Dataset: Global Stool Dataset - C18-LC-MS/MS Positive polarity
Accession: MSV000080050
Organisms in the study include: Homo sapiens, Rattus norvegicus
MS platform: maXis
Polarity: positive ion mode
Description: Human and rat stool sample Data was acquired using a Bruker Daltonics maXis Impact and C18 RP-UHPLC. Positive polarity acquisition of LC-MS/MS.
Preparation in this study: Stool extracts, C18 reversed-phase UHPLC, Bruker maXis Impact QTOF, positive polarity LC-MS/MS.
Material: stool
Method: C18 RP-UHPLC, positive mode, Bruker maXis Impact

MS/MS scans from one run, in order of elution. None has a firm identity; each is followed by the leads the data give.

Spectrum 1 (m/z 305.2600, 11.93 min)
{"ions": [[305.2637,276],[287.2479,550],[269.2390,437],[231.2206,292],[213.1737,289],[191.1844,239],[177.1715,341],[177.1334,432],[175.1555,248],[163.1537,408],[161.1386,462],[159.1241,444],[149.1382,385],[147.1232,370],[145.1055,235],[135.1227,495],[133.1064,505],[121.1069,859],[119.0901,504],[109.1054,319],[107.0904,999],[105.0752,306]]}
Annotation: Losses from the precursor: H2O to 287.2479, 2 H2O to 269.2390.

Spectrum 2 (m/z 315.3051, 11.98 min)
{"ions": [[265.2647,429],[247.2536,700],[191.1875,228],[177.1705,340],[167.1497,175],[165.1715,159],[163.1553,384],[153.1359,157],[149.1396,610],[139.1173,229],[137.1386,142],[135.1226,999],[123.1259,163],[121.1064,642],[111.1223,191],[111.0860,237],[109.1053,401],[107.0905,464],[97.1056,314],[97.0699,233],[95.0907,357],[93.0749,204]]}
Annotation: No confident match or formula.

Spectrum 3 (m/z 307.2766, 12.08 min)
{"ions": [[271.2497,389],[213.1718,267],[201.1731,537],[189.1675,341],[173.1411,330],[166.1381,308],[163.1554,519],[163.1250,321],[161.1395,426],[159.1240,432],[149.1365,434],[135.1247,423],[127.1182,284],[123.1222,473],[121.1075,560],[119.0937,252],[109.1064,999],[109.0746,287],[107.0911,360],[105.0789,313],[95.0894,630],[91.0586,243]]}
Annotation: No annotation.

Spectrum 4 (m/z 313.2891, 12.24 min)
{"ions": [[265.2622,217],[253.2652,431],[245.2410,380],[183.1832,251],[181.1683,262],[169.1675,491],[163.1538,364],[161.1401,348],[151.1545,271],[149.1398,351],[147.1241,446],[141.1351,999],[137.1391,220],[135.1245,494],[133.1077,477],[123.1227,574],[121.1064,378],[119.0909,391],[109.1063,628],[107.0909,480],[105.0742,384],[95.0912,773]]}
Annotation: Unassigned.

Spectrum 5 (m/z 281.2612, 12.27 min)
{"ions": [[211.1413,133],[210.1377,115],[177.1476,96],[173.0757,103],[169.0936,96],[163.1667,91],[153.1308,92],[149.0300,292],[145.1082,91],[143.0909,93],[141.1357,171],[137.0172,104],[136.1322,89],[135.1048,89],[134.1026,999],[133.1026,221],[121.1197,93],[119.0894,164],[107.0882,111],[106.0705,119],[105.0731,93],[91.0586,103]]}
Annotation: Unknown.

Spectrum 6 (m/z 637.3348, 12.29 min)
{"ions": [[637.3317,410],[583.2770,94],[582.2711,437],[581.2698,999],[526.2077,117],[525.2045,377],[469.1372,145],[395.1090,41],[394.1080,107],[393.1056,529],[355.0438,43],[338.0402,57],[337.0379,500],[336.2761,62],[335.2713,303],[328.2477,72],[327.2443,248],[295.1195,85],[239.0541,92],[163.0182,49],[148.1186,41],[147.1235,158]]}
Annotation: Losses from the precursor: C4H8 to 581.2698. Small ions: 147.1235 C5H15N4O+.

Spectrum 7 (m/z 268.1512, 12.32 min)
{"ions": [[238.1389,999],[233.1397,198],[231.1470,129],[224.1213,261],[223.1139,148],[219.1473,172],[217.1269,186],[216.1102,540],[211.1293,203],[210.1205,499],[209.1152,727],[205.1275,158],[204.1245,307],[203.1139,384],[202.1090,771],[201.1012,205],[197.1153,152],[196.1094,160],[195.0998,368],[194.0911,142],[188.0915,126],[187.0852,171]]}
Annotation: Losses from the precursor: CH2O to 238.1389.

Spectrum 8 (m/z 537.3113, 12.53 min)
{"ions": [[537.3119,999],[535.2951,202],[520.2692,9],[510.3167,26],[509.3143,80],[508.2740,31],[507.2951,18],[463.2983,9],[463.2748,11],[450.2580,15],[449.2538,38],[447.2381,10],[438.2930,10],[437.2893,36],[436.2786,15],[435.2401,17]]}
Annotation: Tentative formulas, best first: C35H41N2O3+, score 0.20. Losses from the precursor: CO to 509.3143.

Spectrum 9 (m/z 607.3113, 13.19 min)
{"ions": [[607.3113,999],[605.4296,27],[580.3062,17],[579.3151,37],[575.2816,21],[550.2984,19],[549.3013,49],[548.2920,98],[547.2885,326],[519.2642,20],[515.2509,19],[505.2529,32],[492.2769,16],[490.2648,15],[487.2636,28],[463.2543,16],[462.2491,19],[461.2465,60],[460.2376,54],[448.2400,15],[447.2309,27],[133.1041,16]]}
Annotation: Losses from the precursor: CO to 579.3151, C2H4O2 to 547.2885.

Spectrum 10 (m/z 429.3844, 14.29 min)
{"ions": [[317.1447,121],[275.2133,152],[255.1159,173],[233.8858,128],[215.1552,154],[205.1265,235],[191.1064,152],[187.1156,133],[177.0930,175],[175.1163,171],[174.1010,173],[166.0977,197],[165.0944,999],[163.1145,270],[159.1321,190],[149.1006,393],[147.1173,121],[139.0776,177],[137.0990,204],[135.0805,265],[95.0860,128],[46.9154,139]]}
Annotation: Small ions: 147.1173 C11H15+, 95.0860 C7H11+.

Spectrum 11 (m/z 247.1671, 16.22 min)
{"ions": [[189.1134,54,"C10H13N4+ (loss of C2H6N2)"],[165.1131,95,"C8H13N4+ (loss of C4H6N2)"],[149.0879,45],[148.0871,349,"C8H10N3+ (loss of C4H9N3)"],[125.0886,83],[124.0871,999,"C6H10N3+"],[107.0608,113,"C6H7N2+"]]}
Annotation: Ion formula probably C12H19N6+. Confidence 0.74.

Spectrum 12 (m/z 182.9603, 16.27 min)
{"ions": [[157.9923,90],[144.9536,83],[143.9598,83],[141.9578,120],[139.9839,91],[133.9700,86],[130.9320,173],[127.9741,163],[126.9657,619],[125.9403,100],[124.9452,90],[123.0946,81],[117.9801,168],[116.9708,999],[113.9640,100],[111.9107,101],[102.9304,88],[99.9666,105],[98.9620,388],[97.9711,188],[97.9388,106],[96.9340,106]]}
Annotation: Reads as inorganic or metal-containing ion. Confidence 0.80.

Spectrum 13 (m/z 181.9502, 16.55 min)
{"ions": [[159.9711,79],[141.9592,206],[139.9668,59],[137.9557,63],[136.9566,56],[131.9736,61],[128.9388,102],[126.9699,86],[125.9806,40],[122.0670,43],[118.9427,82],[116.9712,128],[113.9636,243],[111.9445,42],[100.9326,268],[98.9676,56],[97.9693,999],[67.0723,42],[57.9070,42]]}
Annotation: Reads as inorganic or metal-containing ion. Confidence 0.80.

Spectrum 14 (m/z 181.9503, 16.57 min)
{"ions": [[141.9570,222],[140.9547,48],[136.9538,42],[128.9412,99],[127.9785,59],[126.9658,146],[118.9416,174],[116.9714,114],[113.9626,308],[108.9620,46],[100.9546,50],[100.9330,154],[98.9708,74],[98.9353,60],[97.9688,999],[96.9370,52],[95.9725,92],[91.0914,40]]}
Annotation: Reads as inorganic or metal-containing ion. Confidence 0.80.

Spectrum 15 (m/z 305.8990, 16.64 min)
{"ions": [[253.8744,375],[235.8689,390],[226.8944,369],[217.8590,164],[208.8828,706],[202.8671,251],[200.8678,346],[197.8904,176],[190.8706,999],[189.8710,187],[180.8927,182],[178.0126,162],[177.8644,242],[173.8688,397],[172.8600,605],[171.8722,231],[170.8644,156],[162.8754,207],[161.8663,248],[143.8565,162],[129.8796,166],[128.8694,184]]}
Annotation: Reads as inorganic or metal-containing ion. Confidence 0.80.

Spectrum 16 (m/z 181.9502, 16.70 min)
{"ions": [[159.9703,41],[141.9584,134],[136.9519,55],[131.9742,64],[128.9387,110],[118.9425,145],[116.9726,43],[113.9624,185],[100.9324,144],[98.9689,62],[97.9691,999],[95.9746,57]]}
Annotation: Reads as inorganic or metal-containing ion. Confidence 0.80.

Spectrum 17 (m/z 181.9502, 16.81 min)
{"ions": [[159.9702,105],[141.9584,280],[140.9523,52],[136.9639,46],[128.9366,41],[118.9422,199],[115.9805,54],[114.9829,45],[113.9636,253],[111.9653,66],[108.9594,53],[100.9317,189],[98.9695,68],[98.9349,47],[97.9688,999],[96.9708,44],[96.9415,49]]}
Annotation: Reads as inorganic or metal-containing ion. Confidence 0.80.

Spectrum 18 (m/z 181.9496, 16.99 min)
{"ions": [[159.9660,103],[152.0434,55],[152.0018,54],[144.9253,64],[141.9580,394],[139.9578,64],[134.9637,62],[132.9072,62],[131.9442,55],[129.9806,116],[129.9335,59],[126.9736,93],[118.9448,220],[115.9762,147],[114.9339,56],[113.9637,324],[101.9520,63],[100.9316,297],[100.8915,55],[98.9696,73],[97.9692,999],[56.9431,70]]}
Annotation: Reads as inorganic or metal-containing ion. Confidence 0.80.
